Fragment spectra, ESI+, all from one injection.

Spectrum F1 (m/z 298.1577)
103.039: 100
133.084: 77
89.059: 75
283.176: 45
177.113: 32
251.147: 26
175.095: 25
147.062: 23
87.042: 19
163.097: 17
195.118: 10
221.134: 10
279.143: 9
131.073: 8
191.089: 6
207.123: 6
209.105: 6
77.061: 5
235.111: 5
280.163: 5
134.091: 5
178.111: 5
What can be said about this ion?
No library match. Formula: undetermined. Small ions: 89.059 C4H9O2+. Elutes at 2.5 min.

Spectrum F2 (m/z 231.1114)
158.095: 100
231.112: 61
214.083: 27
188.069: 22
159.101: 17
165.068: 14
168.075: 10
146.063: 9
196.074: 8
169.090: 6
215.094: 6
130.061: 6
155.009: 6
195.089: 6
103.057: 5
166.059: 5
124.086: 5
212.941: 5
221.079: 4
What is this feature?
Tentatively Tetrahydroharman-3-carboxylic acid, CC1NC(C(=O)O)Cc2c1[nH]c1ccccc21 (C13H14N2O2, [M+H]+). This scan alone may not settle the call. Elutes at 2.5 min.
Structure candidates for C13H14N2O2 [M+H]+, most likely first: Tetrahydroharman-3-carboxylic acid, CC1NC(C(=O)O)Cc2c1[nH]c1ccccc21: 66%; something else: 34%
Assigned peaks: m/z 158.095 C11H12N+ loss of C2H3NO2; m/z 231.112 C13H15N2O2+ precursor

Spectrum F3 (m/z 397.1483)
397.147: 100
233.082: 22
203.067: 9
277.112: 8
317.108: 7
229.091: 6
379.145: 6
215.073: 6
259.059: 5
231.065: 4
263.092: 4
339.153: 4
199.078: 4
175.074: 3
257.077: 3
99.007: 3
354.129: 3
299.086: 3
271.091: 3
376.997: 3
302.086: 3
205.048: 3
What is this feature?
Ion formula probably C19H25O9+. This scan alone may not settle the call. Elutes at 2.5 min.

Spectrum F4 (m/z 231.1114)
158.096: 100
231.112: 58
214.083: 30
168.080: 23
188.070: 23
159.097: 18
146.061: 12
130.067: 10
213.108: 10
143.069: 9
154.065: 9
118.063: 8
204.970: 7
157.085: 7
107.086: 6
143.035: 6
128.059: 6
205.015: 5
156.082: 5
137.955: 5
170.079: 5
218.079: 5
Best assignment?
Tentatively Tetrahydroharman-3-carboxylic acid, CC1NC(C(=O)O)Cc2c1[nH]c1ccccc21 (C13H14N2O2, [M+H]+). This scan alone may not settle the call. Elutes at 2.5 min.
Structure candidates for C13H14N2O2 [M+H]+, most likely first: Tetrahydroharman-3-carboxylic acid, CC1NC(C(=O)O)Cc2c1[nH]c1ccccc21: 69%; something else: 31%
Assigned peaks: m/z 107.086 C8H11+; m/z 154.065 C11H8N+ loss of C2H7NO2; m/z 158.096 C11H12N+ loss of C2H3NO2; m/z 168.080 C12H10N+ loss of CH5NO2; m/z 188.070 C11H10NO2+ loss of C2H5N; m/z 231.112 C13H15N2O2+ precursor

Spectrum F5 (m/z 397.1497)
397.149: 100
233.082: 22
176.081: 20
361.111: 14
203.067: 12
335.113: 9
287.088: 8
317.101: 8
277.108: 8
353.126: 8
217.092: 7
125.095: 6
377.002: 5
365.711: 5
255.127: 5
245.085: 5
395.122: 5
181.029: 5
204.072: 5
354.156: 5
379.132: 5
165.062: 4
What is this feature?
Ion formula probably C19H25O9+. Elutes at 2.6 min.

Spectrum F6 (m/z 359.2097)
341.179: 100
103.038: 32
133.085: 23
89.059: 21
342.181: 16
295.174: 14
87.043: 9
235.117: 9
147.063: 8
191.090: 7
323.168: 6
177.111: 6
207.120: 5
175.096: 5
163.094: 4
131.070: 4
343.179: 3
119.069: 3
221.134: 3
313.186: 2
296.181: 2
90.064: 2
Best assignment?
Probably not a sample metabolite as such: magnesium adduct ion, MgC17H35O4S+. Elutes at 2.6 min.

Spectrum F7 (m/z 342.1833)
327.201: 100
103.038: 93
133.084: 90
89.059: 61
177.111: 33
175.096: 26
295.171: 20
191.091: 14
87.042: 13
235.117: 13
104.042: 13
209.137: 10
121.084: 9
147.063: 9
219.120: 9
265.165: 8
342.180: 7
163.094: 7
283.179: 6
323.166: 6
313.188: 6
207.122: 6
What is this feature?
Probably not a sample metabolite as such: magnesium adduct ion, MgC18H28N3S+. Elutes at 2.6 min.

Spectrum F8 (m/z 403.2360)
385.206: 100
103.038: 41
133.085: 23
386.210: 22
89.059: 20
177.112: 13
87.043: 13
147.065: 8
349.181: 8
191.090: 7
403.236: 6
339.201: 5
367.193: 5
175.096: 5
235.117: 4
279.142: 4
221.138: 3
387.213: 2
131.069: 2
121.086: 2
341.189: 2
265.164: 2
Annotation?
Probably not a sample metabolite as such: magnesium adduct ion, MgC14H36N4O6Na+. Elutes at 2.7 min.

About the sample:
Organism or sample type: Homo sapiens
MS platform: maXis impact HD
Study design: Untargeted stool metabolomics of citizen-scientist fecal swabs from the American Gut Project. Samples were chosen to compare people who reported recent antibiotic use with those who reported none, and people who eat many versus few plant types per week.
Material: stool (fecal swab)
Method: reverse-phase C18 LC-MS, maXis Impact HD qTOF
Extract: 90% ethanol-water
Project: American Gut Phase 1 - Metabolomics
Repository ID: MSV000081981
